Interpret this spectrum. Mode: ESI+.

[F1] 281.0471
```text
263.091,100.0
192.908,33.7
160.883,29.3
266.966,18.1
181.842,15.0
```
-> Likely inorganic or metal-containing ion. Eluted at 55.7 min.

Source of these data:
Species: Homo sapiens
Acquired on: LTQ Orbitrap Velos
Sample metadata: extract: MPLEx chloroform/methanol, organic phase (lipids); material: cultured lung cells, lipid extract; method: lipidomics LC-MS/MS, positive mode, C18 column, LTQ Orbitrap Velos; strain: Calu-3; treatment: pandemic H1N1 influenza virus (Cal04); time: 12 h
Project: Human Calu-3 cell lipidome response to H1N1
Tags: omics, lipidomics, H7N9
